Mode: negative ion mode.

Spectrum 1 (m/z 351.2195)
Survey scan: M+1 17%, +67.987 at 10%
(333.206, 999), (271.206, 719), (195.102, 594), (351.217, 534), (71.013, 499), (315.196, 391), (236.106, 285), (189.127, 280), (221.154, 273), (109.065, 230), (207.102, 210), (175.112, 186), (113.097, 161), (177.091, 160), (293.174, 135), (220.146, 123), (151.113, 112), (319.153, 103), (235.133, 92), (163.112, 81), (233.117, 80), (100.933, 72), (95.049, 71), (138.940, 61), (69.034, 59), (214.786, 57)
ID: Tentatively Prostaglandin E2, CCCCCC(O)C=CC1C(O)CC(=O)C1CC=CCCCC(=O)O or a related isomer (C20H32O5, [M-H]-). Likely class: Fatty Acyls. It comes off at 579 s. Energy setting: 35.
Structure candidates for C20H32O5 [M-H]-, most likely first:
- 0.28 Prostaglandin E2, CCCCCC(O)C=CC1C(O)CC(=O)C1CC=CCCCC(=O)O
- 0.08 CCCCCC(O)C=CC1C(O)CC2OC(=CCCC(=O)O)CCC21
- 0.08 CCCCCC(O)C=CC1C2=CC(CCCCC(=O)O)OC2CC1O
- 0.56 other

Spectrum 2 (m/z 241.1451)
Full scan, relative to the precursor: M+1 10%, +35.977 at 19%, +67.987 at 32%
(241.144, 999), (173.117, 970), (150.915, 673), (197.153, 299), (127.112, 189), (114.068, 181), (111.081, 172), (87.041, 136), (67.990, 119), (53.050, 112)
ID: Tentative composition C13H21O4-. It comes off at 557 s. Energy setting: 35.
Structure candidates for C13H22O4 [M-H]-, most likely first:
- 0.12 2-tert-butyl-2-cyclohexylpropanedioic acid, CC(C)(C)C(C(=O)O)(C(=O)O)C1CCCCC1
- 0.88 other

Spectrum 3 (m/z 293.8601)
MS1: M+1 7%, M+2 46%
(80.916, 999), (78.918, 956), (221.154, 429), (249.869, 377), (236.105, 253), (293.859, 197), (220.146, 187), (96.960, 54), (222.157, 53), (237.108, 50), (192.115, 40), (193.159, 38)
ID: Tentative composition C7H4Br2NO2-. What was isolated is the M+2 isotope of that ion. It comes off at 592 s. Energy setting: 35.

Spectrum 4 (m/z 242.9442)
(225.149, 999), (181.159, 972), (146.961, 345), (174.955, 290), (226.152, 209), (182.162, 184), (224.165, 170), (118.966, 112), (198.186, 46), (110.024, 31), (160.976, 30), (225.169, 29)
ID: Likely inorganic or metal-containing ion. This scan alone may not settle the call. The spectrum may be mixed. It comes off at 556 s. Energy setting: 35.

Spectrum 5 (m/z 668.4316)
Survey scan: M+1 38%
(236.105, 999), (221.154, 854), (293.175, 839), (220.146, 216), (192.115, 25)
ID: Tentative formulas, best first: C36H63NO8P- 0.83; C43H58NO5- 0.15. Top candidate: [M-H]- of C36H64NO8P. It comes off at 577 s. Energy setting: 35.

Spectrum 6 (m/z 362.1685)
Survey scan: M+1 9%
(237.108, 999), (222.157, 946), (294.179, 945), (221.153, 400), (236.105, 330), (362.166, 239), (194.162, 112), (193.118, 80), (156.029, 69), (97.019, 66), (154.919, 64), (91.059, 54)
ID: No annotation. It comes off at 579 s. Energy setting: 35.

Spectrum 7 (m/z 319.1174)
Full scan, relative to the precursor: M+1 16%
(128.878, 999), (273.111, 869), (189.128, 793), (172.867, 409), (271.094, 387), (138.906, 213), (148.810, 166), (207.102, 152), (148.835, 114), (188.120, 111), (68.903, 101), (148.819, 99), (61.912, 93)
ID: Composition C15H20NaO6-; not identified further. This ion alone may not settle the call. It comes off at 561 s. Energy setting: 35.

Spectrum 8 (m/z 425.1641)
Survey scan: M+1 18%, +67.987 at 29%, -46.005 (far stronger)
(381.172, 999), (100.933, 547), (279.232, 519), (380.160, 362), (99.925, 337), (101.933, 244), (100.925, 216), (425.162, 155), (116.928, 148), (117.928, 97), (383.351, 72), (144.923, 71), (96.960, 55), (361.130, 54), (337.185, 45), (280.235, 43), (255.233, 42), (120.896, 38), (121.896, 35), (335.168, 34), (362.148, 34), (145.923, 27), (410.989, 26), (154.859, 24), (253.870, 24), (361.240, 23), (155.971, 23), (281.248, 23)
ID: Tentative composition C19H28F3O5S-. This ion alone may not settle the call. Much of the strong signal is not assigned to this ion. It comes off at 608 s. Energy setting: 35.

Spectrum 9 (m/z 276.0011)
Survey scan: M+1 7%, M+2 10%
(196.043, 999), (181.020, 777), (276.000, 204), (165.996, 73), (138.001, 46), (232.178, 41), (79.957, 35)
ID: Tentatively 3-(methylthio)acetaminophen sulfate, CSc1cc(NC(C)=O)ccc1OS(=O)(=O)O or a related isomer (C9H11NO5S2, [M-H]-). Likely class: Organic sulfuric acids and derivatives. It comes off at 606 s. Energy setting: 35.
Structure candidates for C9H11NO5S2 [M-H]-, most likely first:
- 0.40 3-(methylthio)acetaminophen sulfate, CSc1cc(NC(C)=O)ccc1OS(=O)(=O)O
- 0.60 other

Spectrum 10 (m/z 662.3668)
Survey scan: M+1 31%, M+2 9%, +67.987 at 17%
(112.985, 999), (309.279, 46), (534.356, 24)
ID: Tentative composition C30H58NNaO11P-. This ion alone may not settle the call. It comes off at 615 s. Energy setting: 35.

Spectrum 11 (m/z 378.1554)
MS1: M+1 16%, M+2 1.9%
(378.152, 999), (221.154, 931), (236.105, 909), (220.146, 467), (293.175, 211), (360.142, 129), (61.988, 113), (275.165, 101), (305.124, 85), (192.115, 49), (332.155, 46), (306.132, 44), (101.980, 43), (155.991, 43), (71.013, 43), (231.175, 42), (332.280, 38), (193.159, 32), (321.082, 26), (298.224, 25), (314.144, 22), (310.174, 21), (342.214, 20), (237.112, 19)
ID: Tentative formulas, best first: C19H24NO7- 0.88. Mass differences fit H2O to 360.142. It comes off at 578 s. Energy setting: 35.

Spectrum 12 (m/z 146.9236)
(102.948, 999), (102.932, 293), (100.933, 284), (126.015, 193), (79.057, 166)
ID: Likely inorganic or metal-containing ion. The spectrum may be mixed. It comes off at 557 s. Energy setting: 35.

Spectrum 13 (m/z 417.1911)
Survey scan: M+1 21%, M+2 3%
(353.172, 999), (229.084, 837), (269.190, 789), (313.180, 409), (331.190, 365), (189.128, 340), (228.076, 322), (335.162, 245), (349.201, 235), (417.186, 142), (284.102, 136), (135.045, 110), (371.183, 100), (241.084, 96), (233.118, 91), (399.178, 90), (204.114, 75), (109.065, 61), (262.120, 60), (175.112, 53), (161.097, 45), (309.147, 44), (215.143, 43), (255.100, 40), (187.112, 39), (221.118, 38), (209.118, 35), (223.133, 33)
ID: Tentative composition C21H30NaO7-. This ion alone may not settle the call. It comes off at 554 s. Energy setting: 35.

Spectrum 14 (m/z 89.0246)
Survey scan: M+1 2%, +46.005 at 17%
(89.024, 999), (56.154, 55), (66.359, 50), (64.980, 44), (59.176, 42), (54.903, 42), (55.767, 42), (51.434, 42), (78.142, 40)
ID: Tentative composition C3H5O3-. This scan alone may not settle the call. It comes off at 575 s. Energy setting: 35.

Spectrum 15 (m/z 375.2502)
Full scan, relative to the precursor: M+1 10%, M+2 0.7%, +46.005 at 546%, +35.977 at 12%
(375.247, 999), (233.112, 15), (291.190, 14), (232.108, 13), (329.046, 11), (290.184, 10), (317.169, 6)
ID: Tentative composition C21H32N3O3-. What was isolated is the M+1 isotope of that ion. It comes off at 570 s. Energy setting: 35.

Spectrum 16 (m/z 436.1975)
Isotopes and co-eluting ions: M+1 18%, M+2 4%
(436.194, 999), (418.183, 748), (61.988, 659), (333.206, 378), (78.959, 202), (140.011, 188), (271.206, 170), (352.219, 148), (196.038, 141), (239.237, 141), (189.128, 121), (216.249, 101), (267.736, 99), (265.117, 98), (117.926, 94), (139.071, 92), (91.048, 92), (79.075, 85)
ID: Tentative composition C20H31NNaO8-. This ion alone may not settle the call. It comes off at 567 s. Energy setting: 35.

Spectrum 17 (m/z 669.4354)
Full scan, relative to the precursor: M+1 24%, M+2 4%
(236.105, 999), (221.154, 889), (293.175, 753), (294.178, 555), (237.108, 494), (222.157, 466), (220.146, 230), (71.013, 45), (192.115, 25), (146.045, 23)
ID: Tentative formulas, best first: C35H61N2O10- 0.19. It comes off at 578 s. Energy setting: 35.

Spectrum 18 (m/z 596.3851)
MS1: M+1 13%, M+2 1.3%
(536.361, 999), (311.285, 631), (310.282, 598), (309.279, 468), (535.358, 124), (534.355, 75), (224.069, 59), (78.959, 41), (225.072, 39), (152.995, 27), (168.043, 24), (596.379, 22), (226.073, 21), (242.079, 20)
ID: Tentative composition C29H57NO9P-. What was isolated is the M+2 isotope of that ion. It comes off at 613 s. Energy setting: 35.

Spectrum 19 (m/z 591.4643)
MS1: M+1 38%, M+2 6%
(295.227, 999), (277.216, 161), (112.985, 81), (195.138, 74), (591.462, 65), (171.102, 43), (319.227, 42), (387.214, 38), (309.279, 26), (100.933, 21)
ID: Tentative composition C36H63O6-. It comes off at 627 s. Energy setting: 35.

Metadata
Species: Homo sapiens
MS platform: Thermo Fusion Tribrid Orbitrap
This injection: clinical group: non-IBD control; treatment: none (non-IBD control); material: colon biopsy; sample source: Biopsy; factor: Control
Dataset: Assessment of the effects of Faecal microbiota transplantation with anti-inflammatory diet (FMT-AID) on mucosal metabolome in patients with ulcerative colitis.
